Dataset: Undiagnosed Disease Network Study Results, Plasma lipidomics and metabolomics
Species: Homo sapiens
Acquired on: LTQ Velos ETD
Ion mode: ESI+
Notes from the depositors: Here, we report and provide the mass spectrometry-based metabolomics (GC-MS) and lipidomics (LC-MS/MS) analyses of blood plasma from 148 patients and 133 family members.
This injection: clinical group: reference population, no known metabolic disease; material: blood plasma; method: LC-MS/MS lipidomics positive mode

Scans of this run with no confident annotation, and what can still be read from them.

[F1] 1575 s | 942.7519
peak(925.776, 829)
peak(907.870, 63)
peak(647.549, 120) <C40H73NO5+•>
peak(645.500, 123)
peak(625.533, 50) <C45H69O+>
peak(623.516, 999) <C45H67O+>
peak(621.544, 769) <C39H73O5+>
peak(597.504, 353) <C43H65O+>
peak(339.273, 71)
peak(337.270, 137)
-> Tentative composition C61H100NO6+.

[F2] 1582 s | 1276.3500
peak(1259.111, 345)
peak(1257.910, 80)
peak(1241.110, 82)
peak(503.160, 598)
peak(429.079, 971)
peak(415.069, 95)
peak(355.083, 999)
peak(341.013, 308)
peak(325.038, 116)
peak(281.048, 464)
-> Likely siloxane background ion. This scan alone may not settle the call. (p = 0.93)

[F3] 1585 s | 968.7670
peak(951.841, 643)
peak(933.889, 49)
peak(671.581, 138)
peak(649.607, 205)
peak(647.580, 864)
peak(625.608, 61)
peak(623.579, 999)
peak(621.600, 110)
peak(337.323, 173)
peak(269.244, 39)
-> Composition C63H102NO6+; not identified further. This scan alone may not settle the call.

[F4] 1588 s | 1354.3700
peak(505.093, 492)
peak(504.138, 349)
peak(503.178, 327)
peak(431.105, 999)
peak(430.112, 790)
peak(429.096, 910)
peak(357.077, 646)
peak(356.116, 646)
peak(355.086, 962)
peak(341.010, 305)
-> Likely siloxane background ion. This scan alone may not settle the call. (p = 0.91)

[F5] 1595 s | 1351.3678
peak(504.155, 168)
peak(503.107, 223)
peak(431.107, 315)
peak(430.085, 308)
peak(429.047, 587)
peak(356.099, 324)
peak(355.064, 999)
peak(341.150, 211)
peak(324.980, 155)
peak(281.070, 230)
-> Likely siloxane background ion. This scan alone may not settle the call. (p = 0.93)

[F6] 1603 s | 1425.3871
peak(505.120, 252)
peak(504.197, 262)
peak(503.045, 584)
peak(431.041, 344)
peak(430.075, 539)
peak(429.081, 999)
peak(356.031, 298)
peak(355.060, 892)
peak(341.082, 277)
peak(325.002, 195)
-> Likely siloxane background ion. This scan alone may not settle the call. (p = 0.93)

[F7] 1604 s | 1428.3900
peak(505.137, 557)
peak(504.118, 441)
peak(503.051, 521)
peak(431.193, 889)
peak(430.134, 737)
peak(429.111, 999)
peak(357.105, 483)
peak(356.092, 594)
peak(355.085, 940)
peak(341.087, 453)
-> Likely siloxane background ion. This scan alone may not settle the call. (p = 0.89)

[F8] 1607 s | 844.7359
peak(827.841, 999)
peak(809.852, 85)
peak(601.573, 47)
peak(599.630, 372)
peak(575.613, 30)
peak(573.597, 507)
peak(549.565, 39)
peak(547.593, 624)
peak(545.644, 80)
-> Composition C53H98NO6+; not identified further. This scan alone may not settle the call.

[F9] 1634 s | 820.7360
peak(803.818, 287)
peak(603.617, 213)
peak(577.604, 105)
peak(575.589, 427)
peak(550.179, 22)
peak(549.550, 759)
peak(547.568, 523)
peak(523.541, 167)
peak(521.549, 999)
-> Tentative composition C51H98NO6+. This scan alone may not settle the call.

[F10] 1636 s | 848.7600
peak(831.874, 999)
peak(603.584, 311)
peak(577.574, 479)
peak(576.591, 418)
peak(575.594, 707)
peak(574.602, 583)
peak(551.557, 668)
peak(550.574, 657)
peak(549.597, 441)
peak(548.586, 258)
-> Tentative composition C53H100NO6+. The selected precursor is its M+2 isotope peak.

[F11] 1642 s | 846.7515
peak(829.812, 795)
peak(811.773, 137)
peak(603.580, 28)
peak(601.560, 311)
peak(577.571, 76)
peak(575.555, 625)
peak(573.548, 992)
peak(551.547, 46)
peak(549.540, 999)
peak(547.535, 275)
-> Tentative composition C53H100NO6+. This scan alone may not settle the call.

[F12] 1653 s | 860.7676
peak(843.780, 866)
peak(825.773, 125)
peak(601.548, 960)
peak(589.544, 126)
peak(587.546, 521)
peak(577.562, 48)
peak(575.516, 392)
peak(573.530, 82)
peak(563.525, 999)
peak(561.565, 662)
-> Composition C54H102NO6+; not identified further. This scan alone may not settle the call.

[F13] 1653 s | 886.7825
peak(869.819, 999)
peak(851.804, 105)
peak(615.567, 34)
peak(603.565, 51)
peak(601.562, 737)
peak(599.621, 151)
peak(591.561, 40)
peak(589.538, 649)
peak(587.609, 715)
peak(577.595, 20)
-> Tentative composition C56H104NO6+.

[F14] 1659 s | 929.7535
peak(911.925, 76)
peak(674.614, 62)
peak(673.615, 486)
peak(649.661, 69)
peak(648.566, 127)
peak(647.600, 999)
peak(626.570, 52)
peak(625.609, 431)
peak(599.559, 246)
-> Composition C59H102NaO6+; not identified further. This scan alone may not settle the call.

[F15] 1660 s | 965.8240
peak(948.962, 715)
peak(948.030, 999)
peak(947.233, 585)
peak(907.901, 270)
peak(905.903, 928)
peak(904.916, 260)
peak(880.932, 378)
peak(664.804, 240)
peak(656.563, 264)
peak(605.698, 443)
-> Tentative composition C61H109N2O6+. This ion alone may not settle the call.

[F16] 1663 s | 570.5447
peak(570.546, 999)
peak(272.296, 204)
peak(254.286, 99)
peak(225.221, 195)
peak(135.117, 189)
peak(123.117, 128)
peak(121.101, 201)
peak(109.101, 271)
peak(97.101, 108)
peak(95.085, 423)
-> Low-mass fragments fit 135.117 C10H15+, 123.117 C9H15+, 121.101 C9H13+, 109.101 C8H13+, 97.101 C7H13+, 95.085 C7H11+. No confident formula. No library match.

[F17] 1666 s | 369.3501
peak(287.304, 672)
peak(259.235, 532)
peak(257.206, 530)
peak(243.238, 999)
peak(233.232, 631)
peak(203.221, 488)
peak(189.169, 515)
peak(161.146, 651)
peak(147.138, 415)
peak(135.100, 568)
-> Tentative composition C27H45+. This scan alone may not settle the call. Some main peaks are unassigned, so the spectrum may be mixed.

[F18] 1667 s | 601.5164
peak(601.518, 999) <C39H69O4+ (precursor)>
peak(265.252, 198) <C18H33O+>
peak(263.237, 251) <C18H31O+>
peak(149.132, 217) <C11H17+>
peak(135.117, 348) <C10H15+>
peak(123.117, 283) <C9H15+>
peak(121.101, 394) <C9H13+>
peak(109.101, 477) <C8H13+>
peak(97.101, 223) <C7H13+>
peak(95.085, 706) <C7H11+>
-> Tentative composition C39H69O4+. (p = 0.85)

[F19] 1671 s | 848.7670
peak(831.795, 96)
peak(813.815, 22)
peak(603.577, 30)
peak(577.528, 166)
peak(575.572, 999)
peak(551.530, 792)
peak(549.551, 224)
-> Composition C53H102NO6+; not identified further. This scan alone may not settle the call.

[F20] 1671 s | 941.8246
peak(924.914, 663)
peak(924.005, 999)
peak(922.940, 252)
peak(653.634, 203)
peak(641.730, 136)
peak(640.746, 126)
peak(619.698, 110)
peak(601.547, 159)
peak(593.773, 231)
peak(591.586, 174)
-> Tentative composition C59H109N2O6+. This ion alone may not settle the call.

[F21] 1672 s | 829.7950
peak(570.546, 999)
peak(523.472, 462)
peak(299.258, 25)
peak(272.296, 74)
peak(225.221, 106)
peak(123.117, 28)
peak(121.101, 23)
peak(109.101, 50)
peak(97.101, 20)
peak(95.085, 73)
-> Low-mass fragments fit 109.101 C8H13+, 95.085 C7H11+. No confident formula. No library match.

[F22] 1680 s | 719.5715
peak(719.572, 498) <C49H76NaO2+ (precursor)>
peak(369.351, 58) <C27H45+>
peak(352.232, 123)
peak(351.229, 999) <C22H32NaO2+>
peak(161.132, 32)
peak(147.117, 29)
-> Likely the lipid CE 22:6 (C49H76O2, [M+Na]+). (p = 0.79)

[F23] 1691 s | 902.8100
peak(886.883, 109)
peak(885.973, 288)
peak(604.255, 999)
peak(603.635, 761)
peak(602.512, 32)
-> Composition C57H108NO6+; not identified further. This scan alone may not settle the call. Some main peaks are unassigned, so the spectrum may be mixed.

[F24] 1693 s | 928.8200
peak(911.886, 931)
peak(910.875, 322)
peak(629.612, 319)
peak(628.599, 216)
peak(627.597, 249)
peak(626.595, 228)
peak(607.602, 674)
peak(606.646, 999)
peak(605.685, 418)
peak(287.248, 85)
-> Tentative composition C59H108NO6+. The selected precursor is its M+2 isotope peak.

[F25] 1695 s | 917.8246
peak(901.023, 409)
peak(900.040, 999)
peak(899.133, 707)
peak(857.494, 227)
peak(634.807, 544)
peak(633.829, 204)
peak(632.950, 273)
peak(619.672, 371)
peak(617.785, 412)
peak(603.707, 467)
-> Tentative composition C57H109N2O6+. This ion alone may not settle the call.

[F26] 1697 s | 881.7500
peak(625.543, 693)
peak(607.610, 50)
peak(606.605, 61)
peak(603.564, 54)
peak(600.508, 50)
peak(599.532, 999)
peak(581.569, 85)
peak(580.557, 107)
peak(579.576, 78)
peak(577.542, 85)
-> Composition C55H102NaO6+; not identified further. This scan alone may not settle the call.

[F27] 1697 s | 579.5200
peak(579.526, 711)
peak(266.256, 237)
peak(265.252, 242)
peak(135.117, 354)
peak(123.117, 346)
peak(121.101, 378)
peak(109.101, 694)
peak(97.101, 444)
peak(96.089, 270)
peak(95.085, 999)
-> Low-mass fragments fit 135.117 C10H15+, 123.117 C9H15+, 121.101 C9H13+, 109.101 C8H13+, 97.101 C7H13+, 95.085 C7H11+. No confident formula. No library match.

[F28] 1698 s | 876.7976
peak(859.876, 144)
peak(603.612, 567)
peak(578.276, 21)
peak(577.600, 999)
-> Tentative composition C55H106NO6+. This scan alone may not settle the call.

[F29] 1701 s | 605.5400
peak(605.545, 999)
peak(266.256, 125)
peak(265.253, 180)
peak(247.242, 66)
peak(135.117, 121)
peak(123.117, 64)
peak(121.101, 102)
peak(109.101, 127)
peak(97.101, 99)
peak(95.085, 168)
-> Low-mass fragments fit 135.117 C10H15+, 123.117 C9H15+, 121.101 C9H13+, 109.101 C8H13+, 97.101 C7H13+, 95.085 C7H11+. No confident formula. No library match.

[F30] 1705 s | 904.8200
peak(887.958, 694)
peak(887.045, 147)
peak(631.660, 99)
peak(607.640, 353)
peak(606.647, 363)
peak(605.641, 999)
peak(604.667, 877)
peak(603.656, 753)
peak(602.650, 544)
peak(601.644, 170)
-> Composition C57H108NO6+; not identified further. The selected precursor is its M+2 isotope peak.
